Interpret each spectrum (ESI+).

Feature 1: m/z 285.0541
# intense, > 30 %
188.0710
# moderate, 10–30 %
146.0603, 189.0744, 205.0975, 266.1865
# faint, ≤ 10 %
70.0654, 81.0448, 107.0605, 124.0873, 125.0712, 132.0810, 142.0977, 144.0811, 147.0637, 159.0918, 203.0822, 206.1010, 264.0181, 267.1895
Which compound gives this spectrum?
Tentatively 3-(1H-indol-3-yl)-2-(sulfoamino)propanoic acid, O=C(O)C(Cc1c[nH]c2ccccc12)NS(=O)(=O)O (C11H12N2O5S, [M+H]+). Eluted at 44 s.
Annotated peaks: m/z 146.0603 C9H8NO+ | m/z 159.0918 C10H11N2+ | m/z 188.0710 C11H10NO2+ (H3NO3S lost) | m/z 205.0975 C11H13N2O2+ (SO3 lost)
Structure candidates for C11H12N2O5S [M+H]+, most likely first: 3-(1H-indol-3-yl)-2-(sulfoamino)propanoic acid, O=C(O)C(Cc1c[nH]c2ccccc12)NS(=O)(=O)O, p=0.69 | none of these, p=0.31

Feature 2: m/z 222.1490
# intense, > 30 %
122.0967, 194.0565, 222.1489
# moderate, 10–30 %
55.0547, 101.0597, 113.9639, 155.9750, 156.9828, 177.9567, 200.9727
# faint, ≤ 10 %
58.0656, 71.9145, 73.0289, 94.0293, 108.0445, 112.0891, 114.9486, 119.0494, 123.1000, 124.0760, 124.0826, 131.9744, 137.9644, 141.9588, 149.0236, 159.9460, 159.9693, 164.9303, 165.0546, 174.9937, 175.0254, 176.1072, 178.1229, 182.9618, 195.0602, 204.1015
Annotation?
Tentative composition C13H20NO2+. Eluted at 90 s.

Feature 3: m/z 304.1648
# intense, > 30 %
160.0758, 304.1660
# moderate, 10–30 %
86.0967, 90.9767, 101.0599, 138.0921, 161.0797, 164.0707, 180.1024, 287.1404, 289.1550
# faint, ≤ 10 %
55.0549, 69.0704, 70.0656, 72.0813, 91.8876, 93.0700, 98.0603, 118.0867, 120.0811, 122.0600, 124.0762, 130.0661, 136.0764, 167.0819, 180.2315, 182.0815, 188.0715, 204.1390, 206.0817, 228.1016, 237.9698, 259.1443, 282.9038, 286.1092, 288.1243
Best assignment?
[M+H]+ of C16H21N3O3; a weak lead is Val-trp, CC(C)C(N)C(=O)NC(Cc1c[nH]c2ccccc12)C(=O)O or something close to it. This scan alone may not settle the call. Eluted at 160 s.
Annotated peaks: m/z 55.0549 C4H7+ | m/z 69.0704 C5H9+ | m/z 70.0656 C4H8N+ | m/z 72.0813 C4H10N+ | m/z 86.0967 C5H12N+ | m/z 93.0700 C7H9+ | m/z 98.0603 C5H8NO+ | m/z 101.0599 C5H9O2+ | m/z 118.0867 C5H12NO2+ | m/z 120.0811 C8H10N+ | m/z 122.0600 C7H8NO+ | m/z 124.0762 C7H10NO+ | m/z 130.0661 C9H8N+ | m/z 136.0764 C8H10NO+ | m/z 138.0921 C8H12NO+ | m/z 160.0758 C10H10NO+ | m/z 164.0707 C9H10NO2+ | m/z 167.0819 C8H11N2O2+ | m/z 180.1024 C10H14NO2+ | m/z 182.0815 C9H12NO3+ | m/z 188.0715 C11H10NO2+ | m/z 204.1390 C13H18NO+ | m/z 206.0817 C11H12NO3+ (C5H10N2 lost) | m/z 228.1016 C14H14NO2+ (C2H8N2O lost) | m/z 259.1443 C15H19N2O2+ (CH3NO lost) | m/z 287.1404 C16H19N2O3+ (NH3 lost) | m/z 304.1660 C16H22N3O3+ (precursor)
Structure candidates for C16H21N3O3 [M+H]+, most likely first: Val-trp, CC(C)C(N)C(=O)NC(Cc1c[nH]c2ccccc12)C(=O)O, p=0.56 | none of these, p=0.44

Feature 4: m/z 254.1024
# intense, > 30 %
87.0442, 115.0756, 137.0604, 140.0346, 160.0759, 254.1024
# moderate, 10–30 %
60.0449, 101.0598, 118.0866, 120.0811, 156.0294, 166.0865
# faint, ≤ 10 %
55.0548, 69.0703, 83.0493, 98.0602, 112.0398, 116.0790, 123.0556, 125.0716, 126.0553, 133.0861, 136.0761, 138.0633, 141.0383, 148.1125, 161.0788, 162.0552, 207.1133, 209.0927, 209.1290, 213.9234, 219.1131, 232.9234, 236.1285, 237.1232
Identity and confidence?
Likely formula C12H15NO5 ([M+H]+, ion C12H16NO5+). Eluted at 49 s.
Annotated peaks: m/z 55.0548 C4H7+ | m/z 60.0449 C2H6NO+ | m/z 69.0703 C5H9+ | m/z 87.0442 C4H7O2+ | m/z 98.0602 C5H8NO+ | m/z 101.0598 C5H9O2+ | m/z 115.0756 C6H11O2+ | m/z 118.0866 C5H12NO2+ | m/z 120.0811 C8H10N+ | m/z 126.0553 C6H8NO2+ | m/z 133.0861 C6H13O3+ | m/z 137.0604 C8H9O2+ | m/z 140.0346 C6H6NO3+ | m/z 148.1125 C10H14N+ | m/z 156.0294 C6H6NO4+ (C6H10O lost) | m/z 160.0759 C10H10NO+ (C2H6O4 lost) | m/z 162.0552 C9H8NO2+ (C3H8O3 lost) | m/z 166.0865 C9H12NO2+ (C3H4O3 lost) | m/z 254.1024 C12H16NO5+ (precursor)

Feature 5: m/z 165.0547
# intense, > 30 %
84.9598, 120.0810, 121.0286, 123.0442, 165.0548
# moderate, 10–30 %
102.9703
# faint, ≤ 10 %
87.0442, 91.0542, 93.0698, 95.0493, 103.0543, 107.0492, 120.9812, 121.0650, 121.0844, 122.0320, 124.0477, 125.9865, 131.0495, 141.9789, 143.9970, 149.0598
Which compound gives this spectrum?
Losses from the precursor: C2H2O to 123.0442. Small ions: 123.0442 C7H7O2+, 95.0493 C6H7O+. Eluted at 38 s.

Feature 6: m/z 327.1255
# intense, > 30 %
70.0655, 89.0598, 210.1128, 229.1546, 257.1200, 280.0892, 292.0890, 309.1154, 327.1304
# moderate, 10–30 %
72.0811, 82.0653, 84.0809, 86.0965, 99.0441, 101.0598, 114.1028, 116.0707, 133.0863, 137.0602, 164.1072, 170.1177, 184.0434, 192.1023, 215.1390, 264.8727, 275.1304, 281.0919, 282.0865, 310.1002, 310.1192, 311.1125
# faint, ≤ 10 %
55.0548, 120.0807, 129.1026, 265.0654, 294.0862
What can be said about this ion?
Losses from the precursor: NH3 to 310.1002, H2O to 309.1154, H2O + NH3 to 292.0890. Small ions: 137.0602 C8H9O2+, 133.0863 C6H13O3+, 120.0807 C8H10N+, 116.0707 C5H10NO2+, 114.1028 C5H12N3+, 101.0598 C5H9O2+, 99.0441 C5H7O2+, 89.0598 C4H9O2+, 86.0965 C5H12N+, 84.0809 C5H10N+, 82.0653 C5H8N+, 72.0811 C4H10N+, 70.0655 C4H8N+, 55.0548 C4H7+. Eluted at 135 s.

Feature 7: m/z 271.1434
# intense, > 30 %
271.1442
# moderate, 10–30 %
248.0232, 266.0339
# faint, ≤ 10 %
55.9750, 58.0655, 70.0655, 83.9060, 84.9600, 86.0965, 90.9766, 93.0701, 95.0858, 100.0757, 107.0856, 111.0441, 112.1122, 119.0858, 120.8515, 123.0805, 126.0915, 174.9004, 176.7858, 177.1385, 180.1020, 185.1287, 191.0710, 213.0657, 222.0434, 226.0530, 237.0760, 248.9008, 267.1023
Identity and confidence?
Small ions: 126.0915 C7H12NO+, 123.0805 C8H11O+, 119.0858 C9H11+, 112.1122 C7H14N+, 111.0441 C6H7O2+, 107.0856 C8H11+, 100.0757 C5H10NO+, 95.0858 C7H11+, 93.0701 C7H9+, 86.0965 C5H12N+, 70.0655 C4H8N+, 58.0655 C3H8N+. Eluted at 148 s.

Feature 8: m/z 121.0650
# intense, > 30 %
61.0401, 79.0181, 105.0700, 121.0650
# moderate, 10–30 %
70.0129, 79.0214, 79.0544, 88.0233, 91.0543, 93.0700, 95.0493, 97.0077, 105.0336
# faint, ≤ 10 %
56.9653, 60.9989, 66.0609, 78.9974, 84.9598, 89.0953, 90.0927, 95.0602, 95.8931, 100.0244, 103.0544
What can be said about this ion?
Ion formula C8H9O+; adduct and structure open. Eluted at 45 s.

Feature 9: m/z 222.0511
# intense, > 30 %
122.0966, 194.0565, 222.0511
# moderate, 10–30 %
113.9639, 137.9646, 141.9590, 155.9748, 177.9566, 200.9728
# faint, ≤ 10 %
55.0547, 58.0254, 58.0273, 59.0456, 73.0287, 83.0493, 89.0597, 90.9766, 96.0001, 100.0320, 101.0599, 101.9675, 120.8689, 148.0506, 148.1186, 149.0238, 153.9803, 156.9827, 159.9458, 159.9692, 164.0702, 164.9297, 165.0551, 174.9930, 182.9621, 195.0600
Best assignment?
Losses from the precursor: CO to 194.0565. Small ions: 101.0599 C5H9O2+. Eluted at 92 s.

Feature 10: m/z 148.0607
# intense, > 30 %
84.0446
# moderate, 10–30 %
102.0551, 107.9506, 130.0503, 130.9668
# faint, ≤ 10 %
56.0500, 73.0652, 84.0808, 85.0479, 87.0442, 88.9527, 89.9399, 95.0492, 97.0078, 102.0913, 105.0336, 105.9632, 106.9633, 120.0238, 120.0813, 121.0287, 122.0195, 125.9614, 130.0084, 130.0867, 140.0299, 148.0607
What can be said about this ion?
[M+H]+ of C5H9NO4; a weak lead is glutamic acid, NC(CCC(=O)O)C(=O)O or something close to it. Eluted at 40 s.
Annotated peaks: m/z 84.0446 C4H6NO+ (CH2O2 + H2O lost) | m/z 102.0551 C4H8NO2+ (CH2O2 lost) | m/z 130.0503 C5H8NO3+ (H2O lost) | m/z 148.0607 C5H10NO4+ (precursor)
Structure candidates for C5H9NO4 [M+H]+, most likely first: glutamic acid, NC(CCC(=O)O)C(=O)O, p=0.46 | none of these, p=0.54

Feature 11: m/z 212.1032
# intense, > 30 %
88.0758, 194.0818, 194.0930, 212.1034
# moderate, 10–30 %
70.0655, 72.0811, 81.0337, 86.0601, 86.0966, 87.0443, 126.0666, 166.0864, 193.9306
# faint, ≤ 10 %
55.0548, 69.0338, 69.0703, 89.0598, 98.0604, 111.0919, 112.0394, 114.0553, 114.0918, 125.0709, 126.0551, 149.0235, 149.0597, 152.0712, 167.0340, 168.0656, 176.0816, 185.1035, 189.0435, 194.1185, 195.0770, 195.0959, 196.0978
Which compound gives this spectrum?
Likely formula C9H13N3O3 ([M+H]+, ion C9H14N3O3+). This scan alone may not settle the call. Eluted at 54 s.
Annotated peaks: m/z 55.0548 C4H7+ | m/z 69.0338 C4H5O+ | m/z 69.0703 C5H9+ | m/z 70.0655 C4H8N+ | m/z 72.0811 C4H10N+ | m/z 81.0337 C5H5O+ | m/z 86.0601 C4H8NO+ | m/z 86.0966 C5H12N+ | m/z 87.0443 C4H7O2+ | m/z 88.0758 C4H10NO+ | m/z 89.0598 C4H9O2+ | m/z 98.0604 C5H8NO+ | m/z 111.0919 C6H11N2+ | m/z 112.0394 C5H6NO2+ | m/z 114.0553 C5H8NO2+ (C4H6N2O lost) | m/z 114.0918 C6H12NO+ (C3H2N2O2 lost) | m/z 125.0709 C6H9N2O+ (C3H5NO2 lost) | m/z 126.0551 C6H8NO2+ (C3H6N2O lost) | m/z 126.0666 C5H8N3O+ (C4H6O2 lost) | m/z 152.0712 C8H10NO2+ (CH4N2O lost) | m/z 168.0656 C8H10NO3+ (CH4N2 lost) | m/z 176.0816 C9H10N3O+ (2 H2O lost) | m/z 194.0930 C9H12N3O2+ (H2O lost) | m/z 195.0770 C9H11N2O3+ (NH3 lost) | m/z 212.1034 C9H14N3O3+ (precursor)

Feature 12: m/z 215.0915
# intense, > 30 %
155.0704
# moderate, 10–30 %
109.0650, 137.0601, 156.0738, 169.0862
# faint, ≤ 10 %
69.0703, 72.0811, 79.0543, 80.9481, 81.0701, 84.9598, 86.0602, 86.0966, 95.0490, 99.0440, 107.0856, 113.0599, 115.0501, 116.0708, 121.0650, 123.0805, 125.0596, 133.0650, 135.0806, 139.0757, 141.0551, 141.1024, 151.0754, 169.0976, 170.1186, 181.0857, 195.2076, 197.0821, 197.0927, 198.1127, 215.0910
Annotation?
Likely formula C10H14O5 ([M+H]+, ion C10H15O5+). Eluted at 99 s.
Annotated peaks: m/z 79.0543 C6H7+ | m/z 81.0701 C6H9+ | m/z 95.0490 C6H7O+ | m/z 99.0440 C5H7O2+ | m/z 107.0856 C8H11+ | m/z 109.0650 C7H9O+ | m/z 113.0599 C6H9O2+ | m/z 123.0805 C8H11O+ (C2H4O4 lost) | m/z 125.0596 C7H9O2+ (C3H6O3 lost) | m/z 133.0650 C9H9O+ (CH6O4 lost) | m/z 135.0806 C9H11O+ (CH4O4 lost) | m/z 137.0601 C8H9O2+ (C2H6O3 lost) | m/z 139.0757 C8H11O2+ (C2H4O3 lost) | m/z 141.0551 C7H9O3+ (C3H6O2 lost) | m/z 151.0754 C9H11O2+ (CH2O2 + H2O lost) | m/z 155.0704 C8H11O3+ (C2H4O2 lost) | m/z 169.0862 C9H13O3+ (CH2O2 lost) | m/z 197.0821 C10H13O4+ (H2O lost) | m/z 215.0910 C10H15O5+ (precursor)

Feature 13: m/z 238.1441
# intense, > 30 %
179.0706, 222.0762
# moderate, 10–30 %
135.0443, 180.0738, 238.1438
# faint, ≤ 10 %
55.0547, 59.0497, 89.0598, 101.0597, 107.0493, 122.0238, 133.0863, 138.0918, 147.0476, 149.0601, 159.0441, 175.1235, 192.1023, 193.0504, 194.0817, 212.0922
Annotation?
Likely formula C13H20NO3 ([M]+, ion C13H20NO3+). Class: Benzene and substituted derivatives. Eluted at 141 s.
Annotated peaks: m/z 101.0597 C5H9O2+ | m/z 107.0493 C7H7O+ | m/z 122.0238 C6H4NO2+ | m/z 135.0443 C8H7O2+ | m/z 179.0706 C10H11O3+ (C3H9N lost) | m/z 238.1438 C13H20NO3+ (precursor)
Structure candidates for C13H20NO3 [M]+, most likely first: 2-(4-methoxybenzoyl)oxyethyl-trimethylazanium, COc1ccc(C(=O)OCC[N+](C)(C)C)cc1, p=0.31 | 2-(2-methoxybenzoyl)oxyethyl-trimethylazanium, COc1ccccc1C(=O)OCC[N+](C)(C)C, p=0.04 | COc1cccc(C(=O)OCC[N+](C)(C)C)c1 (in silico), p=0.03 | none of these, p=0.62

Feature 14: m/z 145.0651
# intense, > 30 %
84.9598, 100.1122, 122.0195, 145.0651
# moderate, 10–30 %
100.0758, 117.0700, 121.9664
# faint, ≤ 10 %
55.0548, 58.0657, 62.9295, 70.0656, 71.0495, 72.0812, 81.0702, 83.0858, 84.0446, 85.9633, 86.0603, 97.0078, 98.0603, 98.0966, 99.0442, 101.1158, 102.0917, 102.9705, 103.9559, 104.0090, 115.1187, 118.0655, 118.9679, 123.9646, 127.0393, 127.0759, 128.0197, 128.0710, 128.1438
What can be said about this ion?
Tentative composition C10H9O+. May be an in-source fragment. Some main peaks are unassigned, so the spectrum may be mixed. Eluted at 125 s.

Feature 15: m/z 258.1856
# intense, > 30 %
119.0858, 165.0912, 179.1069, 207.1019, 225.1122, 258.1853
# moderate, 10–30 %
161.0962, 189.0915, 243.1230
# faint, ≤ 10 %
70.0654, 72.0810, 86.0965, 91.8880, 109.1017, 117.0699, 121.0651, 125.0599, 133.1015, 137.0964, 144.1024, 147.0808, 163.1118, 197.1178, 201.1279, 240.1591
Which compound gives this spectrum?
Small ions: 137.0964 C9H13O+, 133.1015 C10H13+, 119.0858 C9H11+. Eluted at 158 s.

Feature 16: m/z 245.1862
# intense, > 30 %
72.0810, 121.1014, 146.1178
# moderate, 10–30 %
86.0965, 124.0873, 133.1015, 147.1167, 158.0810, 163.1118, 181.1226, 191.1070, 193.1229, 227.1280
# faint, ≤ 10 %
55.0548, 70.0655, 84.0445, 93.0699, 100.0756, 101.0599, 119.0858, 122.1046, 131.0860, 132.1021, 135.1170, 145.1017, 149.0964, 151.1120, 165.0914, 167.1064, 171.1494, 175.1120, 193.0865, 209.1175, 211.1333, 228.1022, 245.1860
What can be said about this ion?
Likely formula C12H24N2O3 ([M+H]+, ion C12H25N2O3+). Class: Carboxylic acids and derivatives. This scan alone may not settle the call. Eluted at 153 s.
Annotated peaks: m/z 55.0548 C4H7+ | m/z 72.0810 C4H10N+ | m/z 84.0445 C4H6NO+ | m/z 86.0965 C5H12N+ | m/z 93.0699 C7H9+ | m/z 100.0756 C5H10NO+ | m/z 101.0599 C5H9O2+ | m/z 119.0858 C9H11+ | m/z 121.1014 C9H13+ | m/z 131.0860 C10H11+ | m/z 133.1015 C10H13+ | m/z 135.1170 C10H15+ | m/z 145.1017 C11H13+ | m/z 146.1178 C7H16NO2+ (C5H9NO lost) | m/z 147.1167 C11H15+ (CH10N2O3 lost) | m/z 149.0964 C10H13O+ (C2H12N2O2 lost) | m/z 151.1120 C10H15O+ (C2H10N2O2 lost) | m/z 158.0810 C7H12NO3+ (C5H13N lost) | m/z 163.1118 C11H15O+ (CH10N2O2 lost) | m/z 167.1064 C10H15O2+ (C2H10N2O lost) | m/z 171.1494 C9H19N2O+ (C3H6O2 lost) | m/z 181.1226 C11H17O2+ (CH8N2O lost) | m/z 245.1860 C12H25N2O3+ (precursor)
